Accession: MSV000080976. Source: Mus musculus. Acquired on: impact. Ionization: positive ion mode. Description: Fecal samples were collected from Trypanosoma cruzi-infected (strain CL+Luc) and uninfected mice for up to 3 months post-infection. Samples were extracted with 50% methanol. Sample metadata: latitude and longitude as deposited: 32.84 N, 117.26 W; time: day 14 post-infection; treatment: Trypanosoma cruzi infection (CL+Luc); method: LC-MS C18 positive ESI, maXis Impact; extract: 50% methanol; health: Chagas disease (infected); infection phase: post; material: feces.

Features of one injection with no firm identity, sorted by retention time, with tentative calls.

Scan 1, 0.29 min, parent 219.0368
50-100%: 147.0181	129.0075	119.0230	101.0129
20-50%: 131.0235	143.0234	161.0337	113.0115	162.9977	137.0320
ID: Ranked ion formulas (unconfirmed): C5H7N4O6+ 0.74. Top candidate: [M+H]+ of C5H6N4O6. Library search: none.

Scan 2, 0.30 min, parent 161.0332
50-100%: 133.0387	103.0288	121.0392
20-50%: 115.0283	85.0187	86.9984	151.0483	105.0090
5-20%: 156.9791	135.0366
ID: Tentative composition C6H6N2NaO2+. Another ion of the same compound would help confirm this. Confidence 0.52.
Fragment ions: 103.0288: C4H4N2Na+ (loss of C2H2O2); 115.0283: C5H4N2Na+ (loss of CH2O2); 133.0387: C5H6N2NaO+ (loss of CO)

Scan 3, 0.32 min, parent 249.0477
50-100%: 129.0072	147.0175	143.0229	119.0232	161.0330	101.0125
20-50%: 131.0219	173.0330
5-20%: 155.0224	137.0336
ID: Reads as calcium adduct ion (CaC11H14N2Cl+). Confidence 0.58.

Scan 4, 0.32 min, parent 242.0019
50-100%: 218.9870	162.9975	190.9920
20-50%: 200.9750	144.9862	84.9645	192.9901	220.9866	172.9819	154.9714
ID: Reads as inorganic or metal-containing ion. Confidence 0.80.

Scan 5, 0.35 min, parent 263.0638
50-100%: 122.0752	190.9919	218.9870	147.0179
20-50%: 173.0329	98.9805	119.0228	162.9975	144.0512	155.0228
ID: No confident formula. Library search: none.

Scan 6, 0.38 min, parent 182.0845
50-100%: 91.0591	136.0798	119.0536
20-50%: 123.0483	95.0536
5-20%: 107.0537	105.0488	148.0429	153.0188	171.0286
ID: Mass differences fit CH2O2 to 136.0798, C2H5NO2 to 107.0537. Ranked ion formulas (unconfirmed): C6H16NO3S+ 0.55. Top candidate: [M+H]+ of C6H15NO3S. If C6H16NO3S+: assigned ions: 136.0798 C5H14NOS+, 123.0483 C4H11O2S+, 119.0536 C5H11OS+, 107.0537 C4H11OS+, 91.0591 C4H11S+. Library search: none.

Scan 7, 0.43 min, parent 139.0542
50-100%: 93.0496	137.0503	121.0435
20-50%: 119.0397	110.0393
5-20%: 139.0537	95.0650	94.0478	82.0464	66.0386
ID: Mass differences fit H2O to 121.0435, CO2 to 95.0650, CH2O2 to 93.0496. No confident formula. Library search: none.

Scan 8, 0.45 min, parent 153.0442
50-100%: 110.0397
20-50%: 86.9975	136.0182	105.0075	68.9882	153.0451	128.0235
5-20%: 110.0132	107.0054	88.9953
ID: Mass differences fit NH3 to 136.0182, HNCO to 110.0397. No confident formula. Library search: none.

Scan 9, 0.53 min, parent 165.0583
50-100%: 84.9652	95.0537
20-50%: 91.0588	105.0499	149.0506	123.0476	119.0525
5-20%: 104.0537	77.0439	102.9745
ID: Reads as inorganic or metal-containing ion. A better scan would help confirm this. Confidence 0.68.

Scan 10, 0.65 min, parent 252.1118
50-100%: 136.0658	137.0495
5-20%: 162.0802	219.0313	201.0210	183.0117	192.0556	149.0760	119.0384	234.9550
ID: [M+H]+ of C10H13N5O3; best candidate, uncertain: Deoxyadenosine, Nc1ncnc2c1ncn2C1CC(O)C(CO)O1. A better scan would help confirm this. Confidence 0.55.
Ranked candidates for C10H13N5O3 [M+H]+: 55% Deoxyadenosine, Nc1ncnc2c1ncn2C1CC(O)C(CO)O1; 3% cordycepin, Nc1ncnc2c1ncn2C1OC(CO)CC1O; 3% 5'-deoxyadenosine, CC1OC(n2cnc3c(N)ncnc32)C(O)C1O; 39% something else
Fragment ions: 136.0658: C7H8N2O+•; 137.0495: C7H7NO2+•; 162.0802: C7H8N5+ (loss of C3H6O3)

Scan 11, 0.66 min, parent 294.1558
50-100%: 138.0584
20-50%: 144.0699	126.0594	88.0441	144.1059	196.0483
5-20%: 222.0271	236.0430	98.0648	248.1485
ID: Tentative composition C12H24NO7+. Some main peaks are unassigned, so the spectrum may be mixed.

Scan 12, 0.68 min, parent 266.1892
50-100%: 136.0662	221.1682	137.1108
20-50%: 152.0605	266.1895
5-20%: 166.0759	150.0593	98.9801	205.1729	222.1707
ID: Mass differences fit CH3NO to 221.1682. Ranked ion formulas (unconfirmed): C12H29NO3P+ 0.41. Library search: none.

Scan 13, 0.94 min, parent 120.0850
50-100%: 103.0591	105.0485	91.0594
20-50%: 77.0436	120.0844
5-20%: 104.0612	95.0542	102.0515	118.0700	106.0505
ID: Tentative composition C5H14NS+. The call may need more than this one scan. Confidence 0.80.
Fragment ions: 77.0436: C3H9S+ (loss of C2H5N); 91.0594: C4H11S+ (loss of CH3N); 103.0591: C5H11S+ (loss of NH3); 120.0844: precursor

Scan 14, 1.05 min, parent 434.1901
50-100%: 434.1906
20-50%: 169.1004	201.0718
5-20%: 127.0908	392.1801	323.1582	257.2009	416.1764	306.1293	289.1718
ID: No confident formula. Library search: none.

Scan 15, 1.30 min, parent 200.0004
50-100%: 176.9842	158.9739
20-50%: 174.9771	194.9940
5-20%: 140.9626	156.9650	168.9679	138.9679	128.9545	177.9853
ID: Reads as inorganic or metal-containing ion. A better scan would help confirm this. Confidence 0.78.

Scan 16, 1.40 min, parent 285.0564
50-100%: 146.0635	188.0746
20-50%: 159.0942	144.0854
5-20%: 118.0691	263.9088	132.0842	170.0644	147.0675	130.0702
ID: The ion is C11H13N2O5S+.

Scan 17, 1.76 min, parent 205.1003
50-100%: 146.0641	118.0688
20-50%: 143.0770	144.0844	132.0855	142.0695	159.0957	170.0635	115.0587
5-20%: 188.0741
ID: C11H13N2O2+; most likely C11H12N2O2 as [M+H]+. No structure assigned. Some main peaks are unassigned, so the spectrum may be mixed.

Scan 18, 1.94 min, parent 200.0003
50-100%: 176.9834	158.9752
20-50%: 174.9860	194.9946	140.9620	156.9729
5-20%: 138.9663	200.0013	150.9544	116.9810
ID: Reads as inorganic or metal-containing ion. Confidence 0.80.

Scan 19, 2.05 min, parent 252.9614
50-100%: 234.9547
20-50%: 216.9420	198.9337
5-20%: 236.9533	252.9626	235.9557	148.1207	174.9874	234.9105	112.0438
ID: Reads as inorganic or metal-containing ion. Confidence 0.80.

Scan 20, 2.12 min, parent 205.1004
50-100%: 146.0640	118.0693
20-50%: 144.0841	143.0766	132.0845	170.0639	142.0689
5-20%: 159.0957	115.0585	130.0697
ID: C11H13N2O2+; most likely C11H12N2O2 as [M+H]+. No structure assigned. Some main peaks are unassigned, so the spectrum may be mixed.

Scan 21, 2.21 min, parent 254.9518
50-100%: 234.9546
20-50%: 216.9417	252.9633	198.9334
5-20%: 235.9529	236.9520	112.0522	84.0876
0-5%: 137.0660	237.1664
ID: Reads as inorganic or metal-containing ion. Confidence 0.80.

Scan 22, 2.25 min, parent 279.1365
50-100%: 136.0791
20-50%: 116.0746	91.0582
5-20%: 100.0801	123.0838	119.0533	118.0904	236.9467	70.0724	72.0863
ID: Tentative composition C14H19N2O4+. A better scan would help confirm this. Some main peaks are unassigned, so the spectrum may be mixed.

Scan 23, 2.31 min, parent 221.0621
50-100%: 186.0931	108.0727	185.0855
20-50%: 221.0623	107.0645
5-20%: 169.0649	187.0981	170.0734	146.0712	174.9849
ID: Tentative composition C9H15Cl2N2+. A better scan would help confirm this. Confidence 0.70.
Fragment ions: 107.0645: C5H12Cl+; 185.0855: C9H14ClN2+ (loss of HCl); 221.0623: precursor

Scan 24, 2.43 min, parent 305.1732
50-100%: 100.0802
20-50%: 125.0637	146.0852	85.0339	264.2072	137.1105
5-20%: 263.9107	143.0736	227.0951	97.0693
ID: Tentative composition C13H25N2O6+. A better scan would help confirm this. Some main peaks are unassigned, so the spectrum may be mixed.

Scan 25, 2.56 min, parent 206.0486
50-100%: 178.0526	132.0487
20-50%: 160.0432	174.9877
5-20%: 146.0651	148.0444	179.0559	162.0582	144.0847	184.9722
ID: Tentative composition C7H12NO4S+. A better scan would help confirm this.

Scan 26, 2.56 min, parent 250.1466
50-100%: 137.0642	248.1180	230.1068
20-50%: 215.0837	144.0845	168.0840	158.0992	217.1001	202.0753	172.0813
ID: No confident formula. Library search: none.

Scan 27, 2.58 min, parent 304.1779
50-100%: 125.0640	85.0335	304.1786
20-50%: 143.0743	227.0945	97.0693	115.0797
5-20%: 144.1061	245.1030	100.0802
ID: The ion is C14H26NO6+. Some main peaks are unassigned, so the spectrum may be mixed.

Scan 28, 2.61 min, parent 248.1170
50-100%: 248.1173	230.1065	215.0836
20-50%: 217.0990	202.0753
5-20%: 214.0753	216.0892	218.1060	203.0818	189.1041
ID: Mass differences fit C2H6O to 202.0753. Ranked ion formulas (unconfirmed): C10H19ClN3O2+ 0.11. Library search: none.

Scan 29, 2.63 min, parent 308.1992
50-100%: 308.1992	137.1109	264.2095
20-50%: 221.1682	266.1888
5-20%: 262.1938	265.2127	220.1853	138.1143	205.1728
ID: Tentative composition C16H26N3O3+. A better scan would help confirm this. Confidence 0.68.
Fragment ions: 205.1728: C13H21N2+; 221.1682: C13H21N2O+ (loss of C3H5NO2); 262.1938: C15H24N3O+ (loss of CH2O2); 264.2095: C15H26N3O+ (loss of CO2); 266.1888: C14H24N3O2+ (loss of C2H2O); 308.1992: precursor

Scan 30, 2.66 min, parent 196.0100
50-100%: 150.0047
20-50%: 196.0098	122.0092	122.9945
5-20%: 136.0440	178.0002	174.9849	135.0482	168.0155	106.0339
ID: Tentative composition C4H6NO8+. A better scan would help confirm this. Confidence 0.68.
Fragment ions: 122.0092: C2H4NO5+ (loss of C2H2O3); 122.9945: C2H3O6+ (loss of C2H3NO2); 150.0047: C3H4NO6+ (loss of CH2O2); 168.0155: C3H6NO7+ (loss of CO); 178.0002: C4H4NO7+ (loss of H2O); 196.0098: precursor

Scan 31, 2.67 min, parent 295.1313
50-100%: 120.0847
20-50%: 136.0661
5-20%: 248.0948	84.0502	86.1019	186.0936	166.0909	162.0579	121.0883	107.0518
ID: The ion is C14H19N2O5+. Some main peaks are unassigned, so the spectrum may be mixed.

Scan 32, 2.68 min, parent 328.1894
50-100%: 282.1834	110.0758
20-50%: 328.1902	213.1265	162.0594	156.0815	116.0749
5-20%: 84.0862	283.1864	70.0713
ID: The ion is C15H26N3O5+. A better scan would help confirm this.

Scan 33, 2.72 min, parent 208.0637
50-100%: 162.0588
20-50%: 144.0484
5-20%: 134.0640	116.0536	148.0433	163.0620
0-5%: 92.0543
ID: C7H14NO4S+; most likely C7H13NO4S as [M+H]+. No structure assigned.

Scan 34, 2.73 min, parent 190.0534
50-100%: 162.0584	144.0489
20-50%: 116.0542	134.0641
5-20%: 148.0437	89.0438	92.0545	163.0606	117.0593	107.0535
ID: Reads as metal adduct ion. Confidence 0.68.
